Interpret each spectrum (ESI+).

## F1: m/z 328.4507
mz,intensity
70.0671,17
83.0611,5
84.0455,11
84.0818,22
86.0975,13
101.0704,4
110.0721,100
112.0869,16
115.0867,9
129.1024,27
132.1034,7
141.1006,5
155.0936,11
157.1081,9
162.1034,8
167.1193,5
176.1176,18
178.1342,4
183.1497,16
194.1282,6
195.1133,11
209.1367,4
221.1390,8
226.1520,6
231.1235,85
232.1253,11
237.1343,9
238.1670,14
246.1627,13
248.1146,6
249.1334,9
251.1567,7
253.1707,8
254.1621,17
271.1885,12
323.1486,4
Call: By mass alone: 115.0867 C5H11N2O+, 112.0869 C5H10N3+, 86.0975 C5H12N+, 84.0818 C5H10N+, 84.0455 C4H6NO+. Often a marker: 84.0818 (lysine or pipecolate immonium); isomers are possible. No formula scored well. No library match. Retention 0.4 min.

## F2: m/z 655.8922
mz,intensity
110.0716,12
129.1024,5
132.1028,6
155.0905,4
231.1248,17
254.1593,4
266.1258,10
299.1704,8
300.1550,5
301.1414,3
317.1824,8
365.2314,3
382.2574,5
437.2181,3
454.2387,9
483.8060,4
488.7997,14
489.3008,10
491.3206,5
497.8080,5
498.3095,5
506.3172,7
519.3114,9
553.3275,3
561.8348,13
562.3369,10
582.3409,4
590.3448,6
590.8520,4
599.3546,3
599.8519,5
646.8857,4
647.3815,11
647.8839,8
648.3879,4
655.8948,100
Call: By mass alone: 132.1028 C6H14NO2+, 110.0716 C5H8N3+. Often a marker: 110.0716 (histidine immonium); isomers are possible. No formula scored well. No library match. Retention 0.4 min.

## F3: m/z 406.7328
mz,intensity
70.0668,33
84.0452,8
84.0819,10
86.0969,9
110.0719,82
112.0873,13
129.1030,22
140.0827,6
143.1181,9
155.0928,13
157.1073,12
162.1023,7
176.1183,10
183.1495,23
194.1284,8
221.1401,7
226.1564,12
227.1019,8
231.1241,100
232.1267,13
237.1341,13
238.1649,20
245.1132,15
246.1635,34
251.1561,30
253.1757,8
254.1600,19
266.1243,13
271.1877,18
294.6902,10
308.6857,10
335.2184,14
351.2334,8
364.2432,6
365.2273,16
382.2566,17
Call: By mass alone: 155.0928 C6H11N4O+, 129.1030 C6H13N2O+, 112.0873 C5H10N3+, 86.0969 C5H12N+, 84.0819 C5H10N+, 84.0452 C4H6NO+. No formula scored well. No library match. Retention 0.5 min.

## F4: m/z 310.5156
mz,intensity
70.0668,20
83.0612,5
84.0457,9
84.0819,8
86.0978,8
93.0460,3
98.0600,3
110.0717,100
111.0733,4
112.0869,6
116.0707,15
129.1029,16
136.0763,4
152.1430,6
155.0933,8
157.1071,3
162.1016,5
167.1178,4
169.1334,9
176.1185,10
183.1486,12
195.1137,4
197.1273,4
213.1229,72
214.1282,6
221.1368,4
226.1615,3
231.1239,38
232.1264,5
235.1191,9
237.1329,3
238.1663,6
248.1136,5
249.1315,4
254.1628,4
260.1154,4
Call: By mass alone: 110.0717 C5H8N3+, 84.0819 C5H10N+, 83.0612 C4H7N2+. Often a marker: 110.0717 (histidine immonium); isomers are possible. No formula scored well. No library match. Retention 0.5 min.

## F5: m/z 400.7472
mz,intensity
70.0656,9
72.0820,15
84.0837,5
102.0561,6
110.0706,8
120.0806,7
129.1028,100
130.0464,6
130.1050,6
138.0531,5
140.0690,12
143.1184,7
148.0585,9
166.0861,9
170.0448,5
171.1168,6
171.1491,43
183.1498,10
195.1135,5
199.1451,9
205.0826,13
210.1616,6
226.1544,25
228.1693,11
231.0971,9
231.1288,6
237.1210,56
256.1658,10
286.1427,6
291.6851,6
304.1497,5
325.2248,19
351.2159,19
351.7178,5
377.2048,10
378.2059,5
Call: By mass alone: 171.1168 C13H15+, 143.1184 C7H15N2O+, 129.1028 C6H13N2O+, 120.0806 C8H10N+, 102.0561 C4H8NO2+, 70.0656 C4H8N+. No formula scored well. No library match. Retention 0.5 min.

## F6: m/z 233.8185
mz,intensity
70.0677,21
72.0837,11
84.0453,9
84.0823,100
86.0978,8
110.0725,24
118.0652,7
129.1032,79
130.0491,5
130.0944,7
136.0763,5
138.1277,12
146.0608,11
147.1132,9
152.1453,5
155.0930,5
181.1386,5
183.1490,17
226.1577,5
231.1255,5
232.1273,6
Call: No formula scored well. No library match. Retention 0.6 min.

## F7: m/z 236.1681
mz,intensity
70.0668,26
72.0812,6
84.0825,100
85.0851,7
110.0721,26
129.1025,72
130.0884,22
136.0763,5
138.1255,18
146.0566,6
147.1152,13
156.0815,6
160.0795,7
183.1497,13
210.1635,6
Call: By mass alone: 72.0812 C4H10N+. No formula scored well. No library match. Retention 0.6 min.

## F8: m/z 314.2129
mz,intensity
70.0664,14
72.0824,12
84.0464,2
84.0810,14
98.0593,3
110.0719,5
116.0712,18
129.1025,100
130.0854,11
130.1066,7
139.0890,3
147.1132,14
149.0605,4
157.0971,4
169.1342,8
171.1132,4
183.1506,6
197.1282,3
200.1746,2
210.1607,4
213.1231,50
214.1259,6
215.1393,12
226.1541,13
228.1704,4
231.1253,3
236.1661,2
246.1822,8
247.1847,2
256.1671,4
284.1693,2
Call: By mass alone: 116.0712 C5H10NO2+, 84.0810 C5H10N+. No formula scored well. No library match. Retention 0.6 min.

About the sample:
Source given for the study: food metagenome
Acquired on: maXis
Study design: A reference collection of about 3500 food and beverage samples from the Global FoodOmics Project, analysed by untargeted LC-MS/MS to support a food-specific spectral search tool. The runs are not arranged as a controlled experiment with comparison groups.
Material: food and beverage
Extract: ethanol
Method: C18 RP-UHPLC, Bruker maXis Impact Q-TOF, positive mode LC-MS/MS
Title: Global Foodomics dataset 3500
